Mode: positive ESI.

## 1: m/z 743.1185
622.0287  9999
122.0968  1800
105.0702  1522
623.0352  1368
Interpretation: Low-mass fragments fit 122.0968 C8H12N+, 105.0702 C8H9+. No confident formula. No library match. It comes off at 0.7 min.

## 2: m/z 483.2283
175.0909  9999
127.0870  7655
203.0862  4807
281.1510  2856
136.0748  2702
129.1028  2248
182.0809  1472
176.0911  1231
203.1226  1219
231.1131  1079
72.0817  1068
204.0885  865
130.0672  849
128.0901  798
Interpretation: Low-mass fragments fit 72.0817 C4H10N+. No confident formula. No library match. It comes off at 2.8 min.

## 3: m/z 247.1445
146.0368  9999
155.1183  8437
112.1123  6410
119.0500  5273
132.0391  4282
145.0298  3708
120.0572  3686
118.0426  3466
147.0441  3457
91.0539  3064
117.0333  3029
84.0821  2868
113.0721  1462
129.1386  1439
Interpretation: Candidate ion formulas, none certain: C14H19N2O2+, score 0.74. Under C14H19N2O2+: fragments: 155.1183 C8H15N2O+, 147.0441 C9H7O2+, 145.0298 C9H5O2+, 119.0500 C8H7O+, 117.0333 C8H5O+, 113.0721 C5H9N2O+, 112.1123 C7H14N+, 91.0539 C7H7+, 84.0821 C5H10N+. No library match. It comes off at 3.0 min.

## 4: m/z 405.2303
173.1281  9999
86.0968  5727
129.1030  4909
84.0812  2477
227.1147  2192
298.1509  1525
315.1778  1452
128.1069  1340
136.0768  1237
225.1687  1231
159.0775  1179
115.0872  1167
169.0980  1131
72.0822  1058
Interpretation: Precursor loses C6H12O6 to 225.1687. Low-mass fragments fit 115.0872 C5H11N2O+, 86.0968 C5H12N+, 84.0812 C5H10N+, 72.0822 C4H10N+. Commonly read as 86.0968 (leucine or isoleucine immonium), 84.0812 (lysine or pipecolate immonium), though other structures fit. No confident formula. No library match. It comes off at 3.0 min.

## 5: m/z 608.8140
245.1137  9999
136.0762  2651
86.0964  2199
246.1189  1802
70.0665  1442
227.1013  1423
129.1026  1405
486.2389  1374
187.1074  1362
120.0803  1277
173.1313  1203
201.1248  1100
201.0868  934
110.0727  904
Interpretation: Low-mass fragments fit 86.0964 C5H12N+, 70.0665 C4H8N+. Commonly read as 86.0964 (leucine or isoleucine immonium), though other structures fit. No confident formula. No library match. It comes off at 3.3 min.

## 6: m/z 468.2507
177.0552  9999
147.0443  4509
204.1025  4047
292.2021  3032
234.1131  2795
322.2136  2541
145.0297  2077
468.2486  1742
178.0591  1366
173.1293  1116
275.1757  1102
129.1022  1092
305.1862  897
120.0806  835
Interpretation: Tentatively COc1cc(C=CC(=O)NCCCCN(CCCN)C(=O)C=Cc2ccc(O)cc2)ccc1O or a related isomer (C26H33N3O5, [M+H]+). Likely class: Cinnamic acids and derivatives. It comes off at 3.3 min.
Fragment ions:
- m/z 468.2486 C26H34N3O5+ precursor
- m/z 322.2136 C17H28N3O3+
- m/z 305.1862 C17H25N2O3+
- m/z 292.2021 C16H26N3O2+
- m/z 275.1757 C16H23N2O2+
- m/z 234.1131 C13H16NO3+
- m/z 204.1025 C12H14NO2+
- m/z 177.0552 C10H9O3+
- m/z 173.1293 C8H17N2O2+
- m/z 147.0443 C9H7O2+
- m/z 145.0297 C9H5O2+
- m/z 129.1022 C6H13N2O+
- m/z 120.0806 C8H10N+
Possible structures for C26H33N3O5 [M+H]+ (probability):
- 0.12 COc1cc(C=CC(=O)NCCCCN(CCCN)C(=O)C=Cc2ccc(O)cc2)ccc1O
- 0.11 COc1cc(C=CC(=O)NCCCCNCCCNC(=O)C=Cc2ccc(O)cc2)ccc1O
- 0.10 COc1cc(C=CC(=O)N(CCCCN)CCCNC(=O)C=Cc2ccc(O)cc2)ccc1O
- 0.05 COc1cc(C=CC(=O)NCCCNCCCCNC(=O)C=Cc2ccc(O)cc2)ccc1O
- 0.62 something else

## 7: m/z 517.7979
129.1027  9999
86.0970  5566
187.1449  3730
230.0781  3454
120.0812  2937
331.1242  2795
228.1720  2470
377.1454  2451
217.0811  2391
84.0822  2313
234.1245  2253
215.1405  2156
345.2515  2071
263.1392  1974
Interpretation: Low-mass fragments fit 120.0812 C8H10N+, 86.0970 C5H12N+, 84.0822 C5H10N+. Commonly read as 120.0812 (phenylalanine immonium), 86.0970 (leucine or isoleucine immonium), 84.0822 (lysine or pipecolate immonium), though other structures fit. No confident formula. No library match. It comes off at 3.4 min.

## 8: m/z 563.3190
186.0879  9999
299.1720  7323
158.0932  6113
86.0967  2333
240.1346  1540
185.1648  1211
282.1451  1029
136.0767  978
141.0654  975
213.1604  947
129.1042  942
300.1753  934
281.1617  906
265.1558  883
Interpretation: Tentative composition C27H43N6O7+. This ion alone may not settle the call. It comes off at 3.5 min.
Fragment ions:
- m/z 299.1720 C13H23N4O4+
- m/z 282.1451 C13H20N3O4+
- m/z 265.1558 C14H21N2O3+
- m/z 240.1346 C11H18N3O3+
- m/z 213.1604 C11H21N2O2+
- m/z 186.0879 C7H12N3O3+
- m/z 185.1648 C10H21N2O+
- m/z 158.0932 C6H12N3O2+
- m/z 141.0654 C6H9N2O2+
- m/z 136.0767 C8H10NO+
- m/z 86.0967 C5H12N+

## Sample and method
Sample origin: Homo sapiens
Instrument: maXis
Preparation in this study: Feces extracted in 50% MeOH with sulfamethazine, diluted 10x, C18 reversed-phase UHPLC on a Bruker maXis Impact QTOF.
Extract: 50% methanol
Method: C18 RP-UHPLC, Bruker maXis Impact
Material: feces
Treatment: with buffer
Clinical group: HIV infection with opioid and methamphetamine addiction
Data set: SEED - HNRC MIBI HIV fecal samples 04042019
Keywords: CMI, SEED, HIV, fecal, Human
